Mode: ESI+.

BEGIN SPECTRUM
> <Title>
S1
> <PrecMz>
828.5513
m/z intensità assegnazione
89.0620 0.05
93.0671 0.03
124.8621 0.04
146.9819 0.16 C2H5NaO4P+
158.9596 0.04
164.9909 0.04
216.9195 0.04
333.0250 0.04
356.7677 0.04
387.2303 0.03
528.7004 0.04
572.8043 0.03
623.5079 0.05
645.4855 0.33
646.4390 0.05
646.4885 0.11
647.4815 0.05
649.5162 0.04
710.8156 0.04
769.4738 0.26 C43H71NaO8P+ loss of C3H9N
770.4920 0.09
771.4794 0.03
790.1358 0.03
804.2896 0.03
825.1052 0.04
825.5807 0.04
825.9535 0.04
828.5571 1.00 precursor
END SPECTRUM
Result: Probably PC O-38:7;O, C46H80NO8P, as [M+Na]+. tR 13.0 min.

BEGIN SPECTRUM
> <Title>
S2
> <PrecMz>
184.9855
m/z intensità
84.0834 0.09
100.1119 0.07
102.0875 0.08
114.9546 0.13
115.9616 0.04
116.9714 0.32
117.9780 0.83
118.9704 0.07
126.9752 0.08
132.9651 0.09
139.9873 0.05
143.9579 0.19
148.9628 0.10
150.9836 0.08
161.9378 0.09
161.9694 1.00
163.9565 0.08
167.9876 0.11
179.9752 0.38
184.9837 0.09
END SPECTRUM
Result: Likely inorganic or metal-containing ion. tR 13.7 min.

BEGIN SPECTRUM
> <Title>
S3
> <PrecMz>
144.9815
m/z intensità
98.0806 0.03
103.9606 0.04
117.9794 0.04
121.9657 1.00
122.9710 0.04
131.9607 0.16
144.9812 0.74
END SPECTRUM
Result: Likely inorganic or metal-containing ion. tR 13.2 min.

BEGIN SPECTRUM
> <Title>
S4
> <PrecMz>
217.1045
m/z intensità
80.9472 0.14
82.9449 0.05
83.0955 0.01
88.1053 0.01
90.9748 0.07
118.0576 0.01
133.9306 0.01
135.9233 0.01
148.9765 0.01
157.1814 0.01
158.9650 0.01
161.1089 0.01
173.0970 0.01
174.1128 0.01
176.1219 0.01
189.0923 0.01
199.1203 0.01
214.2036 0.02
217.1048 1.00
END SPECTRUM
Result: Likely inorganic or metal-containing ion. tR 13.0 min.

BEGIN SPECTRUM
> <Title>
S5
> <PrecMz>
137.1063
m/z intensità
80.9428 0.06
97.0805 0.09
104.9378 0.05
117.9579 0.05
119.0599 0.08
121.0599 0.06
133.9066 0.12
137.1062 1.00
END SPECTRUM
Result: Tentative composition C8H13N2+. A better scan would help confirm this. tR 13.7 min.

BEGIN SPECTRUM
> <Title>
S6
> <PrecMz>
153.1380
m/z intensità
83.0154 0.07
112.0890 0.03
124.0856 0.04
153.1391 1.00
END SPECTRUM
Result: Tentative composition C9H17N2+. A better scan would help confirm this. tR 13.0 min.

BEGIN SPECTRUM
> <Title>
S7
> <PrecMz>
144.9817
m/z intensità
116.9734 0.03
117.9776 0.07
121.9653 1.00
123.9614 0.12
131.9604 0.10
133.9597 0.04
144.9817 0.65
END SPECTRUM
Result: Likely inorganic or metal-containing ion. tR 13.8 min.

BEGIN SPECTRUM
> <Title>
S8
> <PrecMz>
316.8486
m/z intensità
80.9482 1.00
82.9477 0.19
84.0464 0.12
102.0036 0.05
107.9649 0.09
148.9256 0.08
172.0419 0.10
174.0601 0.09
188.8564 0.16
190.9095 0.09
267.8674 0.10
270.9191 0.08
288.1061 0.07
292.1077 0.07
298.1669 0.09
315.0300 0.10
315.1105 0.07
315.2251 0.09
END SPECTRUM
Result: Likely inorganic or metal-containing ion. A better scan would help confirm this. tR 13.0 min.

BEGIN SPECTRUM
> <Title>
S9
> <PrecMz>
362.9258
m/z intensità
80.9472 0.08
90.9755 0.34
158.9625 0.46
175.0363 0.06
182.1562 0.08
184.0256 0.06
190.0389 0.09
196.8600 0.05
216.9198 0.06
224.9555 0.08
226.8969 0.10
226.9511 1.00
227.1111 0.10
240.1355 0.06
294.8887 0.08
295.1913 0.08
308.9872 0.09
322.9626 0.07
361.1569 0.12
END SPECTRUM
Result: Likely inorganic or metal-containing ion. tR 13.9 min.

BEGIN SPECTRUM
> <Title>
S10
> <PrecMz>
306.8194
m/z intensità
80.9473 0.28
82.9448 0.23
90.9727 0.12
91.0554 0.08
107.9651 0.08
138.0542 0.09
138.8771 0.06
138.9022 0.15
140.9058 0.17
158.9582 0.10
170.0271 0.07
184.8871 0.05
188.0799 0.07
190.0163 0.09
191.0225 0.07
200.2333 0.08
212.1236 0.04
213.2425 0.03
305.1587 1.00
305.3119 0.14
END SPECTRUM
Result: Likely inorganic or metal-containing ion. A better scan would help confirm this. tR 12.7 min.

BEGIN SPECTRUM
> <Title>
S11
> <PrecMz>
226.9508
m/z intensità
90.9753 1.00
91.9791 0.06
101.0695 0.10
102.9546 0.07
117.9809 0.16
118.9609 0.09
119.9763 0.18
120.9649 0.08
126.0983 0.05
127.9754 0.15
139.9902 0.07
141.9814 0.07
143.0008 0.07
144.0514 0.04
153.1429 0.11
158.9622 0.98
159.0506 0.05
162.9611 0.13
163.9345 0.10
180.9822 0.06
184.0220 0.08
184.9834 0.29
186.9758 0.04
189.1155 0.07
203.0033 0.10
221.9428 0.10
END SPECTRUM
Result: Likely inorganic or metal-containing ion. A better scan would help confirm this. tR 13.3 min.

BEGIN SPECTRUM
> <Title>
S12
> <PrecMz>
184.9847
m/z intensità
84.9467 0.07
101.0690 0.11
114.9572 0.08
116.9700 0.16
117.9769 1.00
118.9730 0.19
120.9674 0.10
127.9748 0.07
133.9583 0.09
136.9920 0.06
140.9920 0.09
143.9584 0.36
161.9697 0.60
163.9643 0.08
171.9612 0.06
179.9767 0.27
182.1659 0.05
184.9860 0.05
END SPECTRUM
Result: Likely inorganic or metal-containing ion. tR 13.1 min.

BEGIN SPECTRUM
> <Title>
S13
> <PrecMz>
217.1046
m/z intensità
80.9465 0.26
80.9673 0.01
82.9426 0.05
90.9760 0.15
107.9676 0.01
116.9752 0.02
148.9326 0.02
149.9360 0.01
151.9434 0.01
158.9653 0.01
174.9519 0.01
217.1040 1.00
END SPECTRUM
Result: Likely inorganic or metal-containing ion. tR 13.6 min.

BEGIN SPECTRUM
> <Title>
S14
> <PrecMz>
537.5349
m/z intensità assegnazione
281.2939 0.11 C18H37N2+
282.2788 1.00 C18H36NO+
283.2843 0.17
299.3055 0.26 C18H39N2O+
537.5345 0.35 precursor
END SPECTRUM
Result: Tentatively N-[2-(hexadecanoylamino)ethyl]hexadecanamide, CCCCCCCCCCCCCCCC(=O)NCCNC(=O)CCCCCCCCCCCCCCC or a related isomer (C34H68N2O2, [M+H]+). Class: Fatty Acyls. A better scan would help confirm this. tR 12.9 min.
Structure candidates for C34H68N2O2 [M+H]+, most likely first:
N-[2-(hexadecanoylamino)ethyl]hexadecanamide, CCCCCCCCCCCCCCCC(=O)NCCNC(=O)CCCCCCCCCCCCCCC: 67%
none of these: 33%

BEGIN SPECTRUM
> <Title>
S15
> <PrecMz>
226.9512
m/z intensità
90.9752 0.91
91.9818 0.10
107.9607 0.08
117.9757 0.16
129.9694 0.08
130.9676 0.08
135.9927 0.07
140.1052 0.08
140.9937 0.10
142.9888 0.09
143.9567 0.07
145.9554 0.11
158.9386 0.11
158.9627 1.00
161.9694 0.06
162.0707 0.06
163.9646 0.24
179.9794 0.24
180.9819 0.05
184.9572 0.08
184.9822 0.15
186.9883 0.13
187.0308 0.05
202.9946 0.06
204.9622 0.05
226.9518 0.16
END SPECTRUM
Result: Likely inorganic or metal-containing ion. A better scan would help confirm this. tR 12.7 min.

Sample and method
Organism or sample type: Mus musculus
Mass spectrometer: Bruker impact HD (Q-TOF)
Preparation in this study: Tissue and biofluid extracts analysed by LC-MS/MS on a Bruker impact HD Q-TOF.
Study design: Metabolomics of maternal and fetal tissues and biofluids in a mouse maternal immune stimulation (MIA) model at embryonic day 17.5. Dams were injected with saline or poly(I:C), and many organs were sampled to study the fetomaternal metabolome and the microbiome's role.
Sample: time: embryonic day 17.5
Project: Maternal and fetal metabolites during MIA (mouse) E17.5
